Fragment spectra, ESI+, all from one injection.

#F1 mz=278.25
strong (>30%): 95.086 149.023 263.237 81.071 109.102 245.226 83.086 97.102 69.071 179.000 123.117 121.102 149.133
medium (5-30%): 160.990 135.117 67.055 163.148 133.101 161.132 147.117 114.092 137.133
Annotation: By mass alone: 149.133 C11H17+, 123.117 C9H15+, 121.102 C9H13+, 114.092 C6H12NO+, 109.102 C8H13+, 97.102 C7H13+, 95.086 C7H11+, 83.086 C6H11+, 81.071 C6H9+, 69.071 C5H9+, 67.055 C5H7+. RT 1776 s.

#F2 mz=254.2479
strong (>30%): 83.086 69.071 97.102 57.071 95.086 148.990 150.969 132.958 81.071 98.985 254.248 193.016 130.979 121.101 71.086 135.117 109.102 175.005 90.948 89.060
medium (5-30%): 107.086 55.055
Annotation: By mass alone: 109.102 C8H13+, 97.102 C7H13+, 95.086 C7H11+, 83.086 C6H11+, 81.071 C6H9+, 71.086 C5H11+, 69.071 C5H9+. RT 1778 s.

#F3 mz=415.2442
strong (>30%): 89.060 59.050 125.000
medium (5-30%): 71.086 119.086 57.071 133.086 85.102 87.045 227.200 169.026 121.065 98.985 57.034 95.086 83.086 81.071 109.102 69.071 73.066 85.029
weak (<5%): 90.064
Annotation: By mass alone: 121.065 C8H9O+, 119.086 C9H11+, 109.102 C8H13+, 95.086 C7H11+, 89.060 C4H9O2+, 87.045 C4H7O2+, 85.102 C6H13+, 85.029 C4H5O2+, 83.086 C6H11+, 81.071 C6H9+, 73.066 C4H9O+, 71.086 C5H11+, 69.071 C5H9+, 59.050 C3H7O+, 57.034 C3H5O+. Often a marker: 89.060 (polyethylene glycol unit); isomers are possible. RT 1775 s.

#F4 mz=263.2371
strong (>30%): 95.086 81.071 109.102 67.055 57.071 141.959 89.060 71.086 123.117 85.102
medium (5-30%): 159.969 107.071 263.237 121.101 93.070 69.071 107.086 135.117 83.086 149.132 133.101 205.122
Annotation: By mass alone: 135.117 C10H15+, 123.117 C9H15+, 121.101 C9H13+, 109.102 C8H13+, 107.086 C8H11+, 95.086 C7H11+, 93.070 C7H9+, 85.102 C6H13+, 83.086 C6H11+, 81.071 C6H9+, 71.086 C5H11+, 69.071 C5H9+, 67.055 C5H7+, 57.071 C4H9+. RT 1778 s.

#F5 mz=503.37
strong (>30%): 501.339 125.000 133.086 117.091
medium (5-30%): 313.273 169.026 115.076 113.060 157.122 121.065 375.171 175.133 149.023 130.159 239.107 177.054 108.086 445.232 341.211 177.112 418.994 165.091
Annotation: By mass alone: 130.159 C8H20N+, 117.091 C6H13O2+, 115.076 C6H11O2+, 113.060 C6H9O2+. RT 1781 s.

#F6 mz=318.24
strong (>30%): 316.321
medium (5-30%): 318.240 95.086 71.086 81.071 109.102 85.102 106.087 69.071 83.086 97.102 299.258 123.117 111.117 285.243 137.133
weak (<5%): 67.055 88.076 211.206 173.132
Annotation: By mass alone: 137.133 C10H17+, 123.117 C9H15+, 111.117 C8H15+, 109.102 C8H13+, 106.087 C4H12NO2+, 97.102 C7H13+, 95.086 C7H11+, 85.102 C6H13+, 83.086 C6H11+, 81.071 C6H9+, 71.086 C5H11+, 69.071 C5H9+. RT 1779 s.

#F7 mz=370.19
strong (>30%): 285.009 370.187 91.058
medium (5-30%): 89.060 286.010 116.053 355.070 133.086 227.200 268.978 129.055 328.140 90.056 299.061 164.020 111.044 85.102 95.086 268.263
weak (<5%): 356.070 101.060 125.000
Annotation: By mass alone: 129.055 C6H9O3+, 111.044 C6H7O2+, 95.086 C7H11+, 90.056 C3H8NO2+, 89.060 C4H9O2+, 85.102 C6H13+. Often a marker: 89.060 (polyethylene glycol unit); isomers are possible. RT 1783 s.

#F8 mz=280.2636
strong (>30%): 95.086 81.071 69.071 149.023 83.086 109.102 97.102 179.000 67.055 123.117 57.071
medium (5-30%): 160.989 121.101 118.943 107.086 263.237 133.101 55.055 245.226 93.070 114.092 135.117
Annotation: By mass alone: 135.117 C10H15+, 123.117 C9H15+, 121.101 C9H13+, 114.092 C6H12NO+, 109.102 C8H13+, 107.086 C8H11+, 97.102 C7H13+, 95.086 C7H11+, 93.070 C7H9+, 83.086 C6H11+, 81.071 C6H9+, 69.071 C5H9+, 67.055 C5H7+. RT 1781 s.

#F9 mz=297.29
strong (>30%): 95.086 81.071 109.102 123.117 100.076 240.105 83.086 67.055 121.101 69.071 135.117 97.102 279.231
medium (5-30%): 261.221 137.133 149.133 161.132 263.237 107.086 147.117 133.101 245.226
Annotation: By mass alone: 137.133 C10H17+, 123.117 C9H15+, 109.102 C8H13+, 100.076 C5H10NO+, 97.102 C7H13+, 95.086 C7H11+, 83.086 C6H11+, 81.071 C6H9+, 69.071 C5H9+, 67.055 C5H7+. RT 1780 s.

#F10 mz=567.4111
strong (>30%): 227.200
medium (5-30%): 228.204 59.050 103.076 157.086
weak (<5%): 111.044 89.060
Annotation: By mass alone: 103.076 C5H11O2+, 59.050 C3H7O+. RT 1783 s.

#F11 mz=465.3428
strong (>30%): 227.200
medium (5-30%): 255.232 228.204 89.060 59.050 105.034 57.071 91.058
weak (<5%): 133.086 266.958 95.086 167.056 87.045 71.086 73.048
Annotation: By mass alone: 89.060 C4H9O2+, 59.050 C3H7O+, 57.071 C4H9+. RT 1780 s.

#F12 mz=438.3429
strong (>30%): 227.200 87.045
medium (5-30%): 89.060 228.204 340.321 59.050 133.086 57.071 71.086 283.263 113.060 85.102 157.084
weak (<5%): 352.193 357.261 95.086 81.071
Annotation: By mass alone: 113.060 C6H9O2+, 89.060 C4H9O2+, 87.045 C4H7O2+, 85.102 C6H13+, 71.086 C5H11+, 59.050 C3H7O+, 57.071 C4H9+. Often a marker: 89.060 (polyethylene glycol unit); isomers are possible. RT 1780 s.

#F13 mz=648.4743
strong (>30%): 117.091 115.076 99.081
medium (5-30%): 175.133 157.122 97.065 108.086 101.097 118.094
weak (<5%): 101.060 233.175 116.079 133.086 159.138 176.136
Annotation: By mass alone: 117.091 C6H13O2+, 115.076 C6H11O2+, 101.097 C6H13O+, 99.081 C6H11O+, 97.065 C6H9O+. RT 1778 s.

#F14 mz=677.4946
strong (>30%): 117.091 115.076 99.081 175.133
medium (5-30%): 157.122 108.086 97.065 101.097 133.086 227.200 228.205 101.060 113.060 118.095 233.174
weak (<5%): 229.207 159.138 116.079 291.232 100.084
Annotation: By mass alone: 117.091 C6H13O2+, 115.076 C6H11O2+, 113.060 C6H9O2+, 101.097 C6H13O+, 101.060 C5H9O2+, 99.081 C6H11O+, 97.065 C6H9O+. RT 1783 s.

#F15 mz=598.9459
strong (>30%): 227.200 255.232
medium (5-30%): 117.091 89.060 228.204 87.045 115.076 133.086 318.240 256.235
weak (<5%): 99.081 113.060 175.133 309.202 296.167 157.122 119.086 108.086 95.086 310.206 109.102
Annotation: By mass alone: 117.091 C6H13O2+, 115.076 C6H11O2+, 89.060 C4H9O2+, 87.045 C4H7O2+. Often a marker: 89.060 (polyethylene glycol unit); isomers are possible. RT 1781 s.

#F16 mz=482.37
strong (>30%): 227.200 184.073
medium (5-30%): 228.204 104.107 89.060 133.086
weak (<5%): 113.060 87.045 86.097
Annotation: By mass alone: 104.107 C5H14NO+, 89.060 C4H9O2+. Often a marker: 104.107 (choline); isomers are possible. RT 1780 s.

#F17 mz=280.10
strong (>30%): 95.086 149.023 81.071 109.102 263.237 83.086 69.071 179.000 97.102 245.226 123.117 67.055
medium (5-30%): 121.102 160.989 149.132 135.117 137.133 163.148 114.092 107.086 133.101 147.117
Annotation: By mass alone: 137.133 C10H17+, 135.117 C10H15+, 123.117 C9H15+, 121.102 C9H13+, 114.092 C6H12NO+, 109.102 C8H13+, 107.086 C8H11+, 97.102 C7H13+, 95.086 C7H11+, 83.086 C6H11+, 81.071 C6H9+, 69.071 C5H9+, 67.055 C5H7+. RT 1777 s.

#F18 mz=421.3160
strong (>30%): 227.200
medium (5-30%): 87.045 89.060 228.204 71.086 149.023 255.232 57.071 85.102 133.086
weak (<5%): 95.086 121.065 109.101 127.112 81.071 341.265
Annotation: By mass alone: 89.060 C4H9O2+, 87.045 C4H7O2+, 85.102 C6H13+, 71.086 C5H11+, 57.071 C4H9+. Often a marker: 89.060 (polyethylene glycol unit); isomers are possible. RT 1778 s.

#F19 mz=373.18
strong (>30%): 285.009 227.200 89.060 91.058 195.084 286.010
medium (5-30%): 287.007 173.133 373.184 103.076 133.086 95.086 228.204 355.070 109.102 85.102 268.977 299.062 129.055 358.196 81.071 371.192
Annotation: By mass alone: 173.133 C13H17+, 109.102 C8H13+, 103.076 C5H11O2+, 95.086 C7H11+, 89.060 C4H9O2+, 85.102 C6H13+, 81.071 C6H9+. Often a marker: 89.060 (polyethylene glycol unit); isomers are possible. RT 1776 s.

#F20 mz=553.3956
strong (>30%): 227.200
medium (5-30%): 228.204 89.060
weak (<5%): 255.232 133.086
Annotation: By mass alone: 89.060 C4H9O2+. RT 1784 s.

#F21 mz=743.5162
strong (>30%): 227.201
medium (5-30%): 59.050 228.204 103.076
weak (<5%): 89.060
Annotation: By mass alone: 103.076 C5H11O2+, 59.050 C3H7O+. RT 1778 s.

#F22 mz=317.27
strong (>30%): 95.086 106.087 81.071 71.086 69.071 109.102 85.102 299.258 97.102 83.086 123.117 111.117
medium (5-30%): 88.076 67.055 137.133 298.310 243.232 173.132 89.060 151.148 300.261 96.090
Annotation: By mass alone: 111.117 C8H15+, 109.102 C8H13+, 106.087 C4H12NO2+, 97.102 C7H13+, 95.086 C7H11+, 89.060 C4H9O2+, 88.076 C4H10NO+, 85.102 C6H13+, 83.086 C6H11+, 81.071 C6H9+, 71.086 C5H11+, 69.071 C5H9+, 67.055 C5H7+. RT 1775 s.

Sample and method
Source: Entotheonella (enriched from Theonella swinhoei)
MS platform: Q Exactive
Dataset: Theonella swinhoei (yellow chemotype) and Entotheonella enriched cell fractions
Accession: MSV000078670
